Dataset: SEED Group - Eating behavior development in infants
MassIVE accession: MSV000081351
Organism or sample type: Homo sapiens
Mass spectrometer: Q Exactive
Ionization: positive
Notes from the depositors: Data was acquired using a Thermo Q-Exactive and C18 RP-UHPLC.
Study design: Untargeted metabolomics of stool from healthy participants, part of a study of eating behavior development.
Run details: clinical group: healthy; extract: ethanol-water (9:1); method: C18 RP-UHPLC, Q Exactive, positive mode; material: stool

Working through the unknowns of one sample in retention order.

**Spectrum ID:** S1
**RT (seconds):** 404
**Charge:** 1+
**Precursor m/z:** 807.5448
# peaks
807.5484[100] C42H79O14+ (precursor)
369.2784[42] C25H37O2+
309.2568[70] C23H33+
173.1327[50] C13H17+
171.1168[47] C13H15+
159.1170[50] C12H15+
147.1170[53] C11H15+
145.1013[57] C11H13+
133.1012[49] C10H13+
131.0855[55] C10H11+
121.1012[50] C9H13+
119.0854[54] C9H11+
107.0855[45] C8H11+
105.0699[50] C8H9+
95.0855[72] C7H11+
93.0699[64] C7H9+
89.0598[43] C4H9O2+
81.0700[63] C6H9+
Interpretation: Best ion formula, uncertain: C42H79O14+. Another ion of the same compound would help confirm this. Confidence 0.73.

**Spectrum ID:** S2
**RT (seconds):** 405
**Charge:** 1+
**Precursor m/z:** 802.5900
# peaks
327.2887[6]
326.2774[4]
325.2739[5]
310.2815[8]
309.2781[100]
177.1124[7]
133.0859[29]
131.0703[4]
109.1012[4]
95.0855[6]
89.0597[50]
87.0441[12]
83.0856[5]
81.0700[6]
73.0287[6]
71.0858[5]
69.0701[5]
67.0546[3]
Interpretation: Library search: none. No confident formula. Small ions: 133.0859 C6H13O3+, 95.0855 C7H11+, 89.0597 C4H9O2+, 87.0441 C4H7O2+, 81.0700 C6H9+, 73.0287 C3H5O2+, 71.0858 C5H11+. Commonly read as 133.0859 (polyethylene glycol unit), 89.0597 (polyethylene glycol unit), though other structures fit.

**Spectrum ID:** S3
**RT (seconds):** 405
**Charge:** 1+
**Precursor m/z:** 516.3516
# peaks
315.1801[9] C16H27O6+
291.2317[14] C19H31O2+
247.2052[12] C17H27O+
241.1438[12] C13H21O4+
165.0910[19] C10H13O2+
147.0652[9] C6H11O4+
135.0803[14] C9H11O+
133.0859[24]
131.0702[21] C6H11O3+
121.0647[31] C8H9O+
103.0389[100] C4H7O3+
93.0699[12] C7H9+
89.0597[36]
87.0441[33] C4H7O2+
85.1013[21] C6H13+
81.0701[10] C6H9+
71.0858[31] C5H11+
57.0703[20] C4H9+
Interpretation: Tentatively CCCCCCCCCc1ccc(OCCOCCOCCOCCOCCOCC(=O)O)cc1 or a related isomer (C27H46O8, [M+NH4]+). Confidence 0.51.
Candidates for C27H46O8 [M+NH4]+, with the chance of each: CCCCCCCCCc1ccc(OCCOCCOCCOCCOCCOCC(=O)O)cc1: 0.34 | CCCCCCC(C)(C)c1ccc(OCCOCCOCCOCCOCCOCC(=O)O)cc1 (in silico): 0.03 | other: 0.63

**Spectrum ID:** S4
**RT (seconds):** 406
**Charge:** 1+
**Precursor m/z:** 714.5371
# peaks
358.2348[4]
357.2313[15] C22H31NO3+•
340.2243[7]
339.2207[22] C22H29NO2+•
327.2887[6] C20H39O3+
321.2096[8]
310.2814[9]
309.2780[100] C20H37O2+
177.1121[4] C8H17O4+
133.0859[18] C6H13O3+
95.0854[4]
89.0597[32] C4H9O2+
87.0441[7] C4H7O2+
83.0856[4] C6H11+
81.0700[4] C6H9+
73.0286[6] C3H5O2+
71.0858[4] C5H11+
69.0701[4] C5H9+
Interpretation: Best ion formula, uncertain: C36H76NO12+. Confidence 0.51.

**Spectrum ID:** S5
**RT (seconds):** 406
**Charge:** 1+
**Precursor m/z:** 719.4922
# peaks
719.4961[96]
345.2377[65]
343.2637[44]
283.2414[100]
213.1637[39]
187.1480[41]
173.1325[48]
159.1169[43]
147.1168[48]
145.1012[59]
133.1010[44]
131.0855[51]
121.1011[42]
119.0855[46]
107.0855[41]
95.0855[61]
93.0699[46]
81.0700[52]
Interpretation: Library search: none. No confident formula. Small ions: 173.1325 C13H17+, 159.1169 C12H15+, 147.1168 C11H15+, 145.1012 C11H13+, 133.1010 C10H13+, 131.0855 C10H11+, 121.1011 C9H13+, 119.0855 C9H11+, 107.0855 C8H11+, 95.0855 C7H11+, 93.0699 C7H9+, 81.0700 C6H9+.

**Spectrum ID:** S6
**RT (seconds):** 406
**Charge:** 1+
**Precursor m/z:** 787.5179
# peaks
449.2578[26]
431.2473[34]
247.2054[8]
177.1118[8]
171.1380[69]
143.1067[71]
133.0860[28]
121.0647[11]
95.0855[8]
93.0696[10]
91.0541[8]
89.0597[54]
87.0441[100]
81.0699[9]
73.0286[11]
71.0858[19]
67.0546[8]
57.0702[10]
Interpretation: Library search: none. No confident formula. Small ions: 171.1380 C10H19O2+, 143.1067 C8H15O2+, 133.0860 C6H13O3+, 121.0647 C8H9O+, 95.0855 C7H11+, 93.0696 C7H9+, 91.0541 C7H7+, 89.0597 C4H9O2+, 87.0441 C4H7O2+, 81.0699 C6H9+, 73.0286 C3H5O2+, 71.0858 C5H11+, 67.0546 C5H7+, 57.0702 C4H9+. Commonly read as 133.0860 (polyethylene glycol unit), 89.0597 (polyethylene glycol unit), though other structures fit.

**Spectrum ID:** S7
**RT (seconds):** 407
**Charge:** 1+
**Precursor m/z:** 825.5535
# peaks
825.5556[82] C40H82NaO15+ (precursor)
447.3469[8] C28H47O4+
291.2323[7] C19H31O2+
177.1127[12] C8H17O4+
133.0859[50] C6H13O3+
131.0704[12] C6H11O3+
121.0649[13] C8H9O+
119.0858[7] C9H11+
95.0854[10] C7H11+
93.0699[8] C7H9+
91.0540[9] C7H7+
89.0597[100] C4H9O2+
87.0441[37] C4H7O2+
85.1013[17] C6H13+
81.0699[11] C6H9+
73.0287[12] C3H5O2+
71.0858[25] C5H11+
57.0704[14] C4H9+
Interpretation: Likely formula C40H82O15 ([M+Na]+, ion C40H82NaO15+). Another ion of the same compound would help confirm this. Confidence 0.78.

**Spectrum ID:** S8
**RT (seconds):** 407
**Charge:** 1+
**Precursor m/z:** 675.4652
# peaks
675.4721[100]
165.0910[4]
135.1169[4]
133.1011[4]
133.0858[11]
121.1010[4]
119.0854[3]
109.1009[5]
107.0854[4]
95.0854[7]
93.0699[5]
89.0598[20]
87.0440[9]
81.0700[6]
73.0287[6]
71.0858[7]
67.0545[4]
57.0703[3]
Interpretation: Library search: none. Formula candidates: C36H67O11+, score 0.60. If right, neutral C36H66O11, [M+H]+. Assuming C36H67O11+: fragments: 165.0910 C10H13O2+, 135.1169 C10H15+, 133.1011 C10H13+, 133.0858 C6H13O3+, 121.1010 C9H13+, 119.0854 C9H11+, 109.1009 C8H13+, 107.0854 C8H11+, 95.0854 C7H11+, 93.0699 C7H9+, 89.0598 C4H9O2+, 87.0440 C4H7O2+, 81.0700 C6H9+, 73.0287 C3H5O2+, 71.0858 C5H11+, 67.0545 C5H7+, 57.0703 C4H9+.
